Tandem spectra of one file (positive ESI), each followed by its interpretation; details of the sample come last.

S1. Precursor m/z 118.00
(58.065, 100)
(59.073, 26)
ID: Reads as inorganic or metal-containing ion. This scan alone may not settle the call. It comes off at 66 s.

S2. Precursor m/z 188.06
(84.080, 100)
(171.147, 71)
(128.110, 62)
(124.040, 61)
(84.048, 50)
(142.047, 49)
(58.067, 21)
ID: Reads as inorganic or metal-containing ion. This scan alone may not settle the call. It comes off at 67 s.

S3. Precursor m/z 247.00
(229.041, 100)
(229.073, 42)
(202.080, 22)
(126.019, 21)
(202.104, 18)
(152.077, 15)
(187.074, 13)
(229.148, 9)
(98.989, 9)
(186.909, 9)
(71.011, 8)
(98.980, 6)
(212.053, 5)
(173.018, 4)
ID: Reads as inorganic or metal-containing ion. This scan alone may not settle the call. It comes off at 67 s.

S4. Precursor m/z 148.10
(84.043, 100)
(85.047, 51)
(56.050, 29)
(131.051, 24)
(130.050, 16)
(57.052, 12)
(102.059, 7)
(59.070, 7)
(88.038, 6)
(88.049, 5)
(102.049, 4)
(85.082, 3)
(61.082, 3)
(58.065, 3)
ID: Reads as inorganic or metal-containing ion. This scan alone may not settle the call. It comes off at 67 s.

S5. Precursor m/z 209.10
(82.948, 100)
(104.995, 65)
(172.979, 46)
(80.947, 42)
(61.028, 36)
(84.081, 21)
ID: Reads as inorganic or metal-containing ion. This scan alone may not settle the call. It comes off at 66 s.

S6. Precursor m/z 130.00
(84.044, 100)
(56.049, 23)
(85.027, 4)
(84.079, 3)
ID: Reads as inorganic or metal-containing ion. This scan alone may not settle the call. It comes off at 66 s.

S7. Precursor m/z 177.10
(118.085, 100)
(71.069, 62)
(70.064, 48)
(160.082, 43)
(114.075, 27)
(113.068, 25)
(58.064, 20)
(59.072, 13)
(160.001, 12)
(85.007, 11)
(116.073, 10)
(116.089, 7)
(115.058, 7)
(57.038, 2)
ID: Reads as inorganic or metal-containing ion. This scan alone may not settle the call. It comes off at 66 s.

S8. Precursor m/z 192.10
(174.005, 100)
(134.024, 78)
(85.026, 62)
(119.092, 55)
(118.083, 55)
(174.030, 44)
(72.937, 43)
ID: Reads as inorganic or metal-containing ion. This scan alone may not settle the call. It comes off at 67 s.

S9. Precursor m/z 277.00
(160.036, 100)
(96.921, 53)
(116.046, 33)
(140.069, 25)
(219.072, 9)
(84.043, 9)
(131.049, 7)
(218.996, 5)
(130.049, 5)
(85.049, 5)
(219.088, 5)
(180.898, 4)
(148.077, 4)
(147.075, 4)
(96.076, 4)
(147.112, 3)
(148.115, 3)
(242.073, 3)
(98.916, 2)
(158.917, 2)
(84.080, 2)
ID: Reads as inorganic or metal-containing ion. This scan alone may not settle the call. It comes off at 66 s.

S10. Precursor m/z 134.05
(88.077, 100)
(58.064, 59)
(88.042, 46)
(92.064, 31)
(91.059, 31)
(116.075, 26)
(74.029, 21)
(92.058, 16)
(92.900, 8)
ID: Reads as inorganic or metal-containing ion. This scan alone may not settle the call. It comes off at 67 s.

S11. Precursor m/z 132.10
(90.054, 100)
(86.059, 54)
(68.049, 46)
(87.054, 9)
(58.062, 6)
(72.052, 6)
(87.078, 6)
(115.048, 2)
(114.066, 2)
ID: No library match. No confident formula. It comes off at 65 s.

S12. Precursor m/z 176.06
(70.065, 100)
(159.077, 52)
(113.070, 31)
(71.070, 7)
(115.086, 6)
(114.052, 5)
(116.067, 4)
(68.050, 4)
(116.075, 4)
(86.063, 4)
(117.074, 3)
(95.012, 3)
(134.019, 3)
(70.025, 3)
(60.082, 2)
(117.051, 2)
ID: Reads as inorganic or metal-containing ion. This scan alone may not settle the call. It comes off at 67 s.

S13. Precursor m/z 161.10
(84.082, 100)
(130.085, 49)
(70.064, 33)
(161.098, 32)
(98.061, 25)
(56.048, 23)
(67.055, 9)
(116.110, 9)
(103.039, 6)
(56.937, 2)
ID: Reads as inorganic or metal-containing ion. This scan alone may not settle the call. It comes off at 66 s.

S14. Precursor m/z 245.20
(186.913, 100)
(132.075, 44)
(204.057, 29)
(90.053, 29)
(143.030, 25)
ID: Reads as inorganic or metal-containing ion. This scan alone may not settle the call. It comes off at 66 s.

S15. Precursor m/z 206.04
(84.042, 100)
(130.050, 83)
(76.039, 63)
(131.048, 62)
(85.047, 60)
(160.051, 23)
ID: Reads as inorganic or metal-containing ion. This scan alone may not settle the call. It comes off at 67 s.

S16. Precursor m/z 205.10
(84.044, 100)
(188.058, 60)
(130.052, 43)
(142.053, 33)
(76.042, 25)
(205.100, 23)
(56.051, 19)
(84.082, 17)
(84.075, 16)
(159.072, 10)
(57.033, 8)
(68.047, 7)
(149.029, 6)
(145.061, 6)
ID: Reads as inorganic or metal-containing ion. This scan alone may not settle the call. It comes off at 66 s.

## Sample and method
Species: Mus musculus
Acquired on: ABI Sciex 5600 TripleTOF
Preparation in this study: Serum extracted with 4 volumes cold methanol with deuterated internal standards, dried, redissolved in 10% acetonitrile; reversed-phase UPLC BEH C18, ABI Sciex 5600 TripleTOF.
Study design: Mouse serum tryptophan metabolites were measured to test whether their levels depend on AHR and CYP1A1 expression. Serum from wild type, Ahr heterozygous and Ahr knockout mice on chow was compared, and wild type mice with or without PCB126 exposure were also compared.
Treatment: untreated control
Genotype: wild type
Material: serum
This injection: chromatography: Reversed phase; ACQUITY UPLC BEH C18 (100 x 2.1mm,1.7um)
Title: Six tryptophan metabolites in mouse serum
